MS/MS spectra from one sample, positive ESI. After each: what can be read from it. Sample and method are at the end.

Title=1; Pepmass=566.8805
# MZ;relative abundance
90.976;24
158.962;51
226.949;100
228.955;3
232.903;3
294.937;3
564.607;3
Reads as inorganic or metal-containing ion. Estimated probability 0.80. Retention 787 s.

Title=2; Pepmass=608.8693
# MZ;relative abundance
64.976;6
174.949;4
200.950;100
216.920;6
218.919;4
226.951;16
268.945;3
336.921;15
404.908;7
Reads as inorganic or metal-containing ion. Estimated probability 0.80. Retention 787 s.

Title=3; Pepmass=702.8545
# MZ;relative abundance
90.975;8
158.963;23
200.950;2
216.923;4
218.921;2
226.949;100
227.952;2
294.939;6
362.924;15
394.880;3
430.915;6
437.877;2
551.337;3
Reads as salt cluster ion (C7H14O21P2Na9+). This scan alone may not settle the call. Estimated probability 0.79. Retention 788 s.

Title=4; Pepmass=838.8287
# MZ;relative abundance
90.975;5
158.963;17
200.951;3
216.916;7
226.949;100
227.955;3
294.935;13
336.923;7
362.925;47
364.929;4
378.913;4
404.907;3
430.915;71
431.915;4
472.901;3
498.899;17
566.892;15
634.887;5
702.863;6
Reads as salt cluster ion (C12H8O20F6Na11+). Estimated probability 0.89. Retention 789 s.

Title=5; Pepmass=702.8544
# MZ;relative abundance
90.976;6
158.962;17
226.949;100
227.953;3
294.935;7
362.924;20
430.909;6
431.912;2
Reads as salt cluster ion (C7H14O21P2Na9+). Estimated probability 0.82. Retention 790 s.

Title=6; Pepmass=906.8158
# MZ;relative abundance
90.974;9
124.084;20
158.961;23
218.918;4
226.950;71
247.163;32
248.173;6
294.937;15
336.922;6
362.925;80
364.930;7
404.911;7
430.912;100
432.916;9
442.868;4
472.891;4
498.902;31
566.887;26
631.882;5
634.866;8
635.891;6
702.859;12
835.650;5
Reads as salt cluster ion (C13H13O26Na14+). Estimated probability 0.90. Retention 791 s.

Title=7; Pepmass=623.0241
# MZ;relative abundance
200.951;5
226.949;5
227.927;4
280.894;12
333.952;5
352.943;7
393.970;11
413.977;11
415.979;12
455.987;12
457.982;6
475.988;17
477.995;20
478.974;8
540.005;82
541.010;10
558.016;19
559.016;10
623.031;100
Reads as inorganic or metal-containing ion. Estimated probability 0.80. Retention 794 s.

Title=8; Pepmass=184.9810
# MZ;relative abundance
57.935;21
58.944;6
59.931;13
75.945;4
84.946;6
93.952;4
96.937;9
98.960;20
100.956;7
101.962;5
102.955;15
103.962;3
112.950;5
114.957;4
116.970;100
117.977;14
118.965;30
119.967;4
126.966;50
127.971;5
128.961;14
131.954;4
Reads as inorganic or metal-containing ion. Estimated probability 0.80. Retention 794 s.

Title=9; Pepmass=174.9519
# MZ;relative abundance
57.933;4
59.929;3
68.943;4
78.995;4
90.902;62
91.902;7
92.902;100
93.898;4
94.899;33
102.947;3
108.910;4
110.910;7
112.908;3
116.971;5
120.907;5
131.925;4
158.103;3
Reads as inorganic or metal-containing ion. Estimated probability 0.80. Retention 798 s.

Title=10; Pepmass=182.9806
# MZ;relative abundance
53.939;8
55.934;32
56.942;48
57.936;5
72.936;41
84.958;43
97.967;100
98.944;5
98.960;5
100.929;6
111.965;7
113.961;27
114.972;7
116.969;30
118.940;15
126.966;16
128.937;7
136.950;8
Reads as inorganic or metal-containing ion. Estimated probability 0.80. Retention 803 s.

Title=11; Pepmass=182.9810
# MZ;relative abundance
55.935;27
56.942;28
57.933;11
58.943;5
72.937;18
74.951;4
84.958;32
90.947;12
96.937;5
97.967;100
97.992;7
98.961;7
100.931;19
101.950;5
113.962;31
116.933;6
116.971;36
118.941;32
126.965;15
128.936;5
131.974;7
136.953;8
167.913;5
Reads as inorganic or metal-containing ion. This scan alone may not settle the call. Estimated probability 0.78. Retention 804 s.

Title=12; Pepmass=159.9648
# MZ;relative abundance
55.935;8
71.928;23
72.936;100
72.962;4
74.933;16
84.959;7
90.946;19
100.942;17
Reads as inorganic or metal-containing ion. Estimated probability 0.80. Retention 815 s.

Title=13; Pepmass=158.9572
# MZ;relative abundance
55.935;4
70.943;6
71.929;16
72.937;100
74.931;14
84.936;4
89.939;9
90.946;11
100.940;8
Reads as inorganic or metal-containing ion. Estimated probability 0.80. Retention 825 s.

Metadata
Source: Homo sapiens
Instrument: maXis
This injection: clinical group: ulcerative colitis; material: feces
Project: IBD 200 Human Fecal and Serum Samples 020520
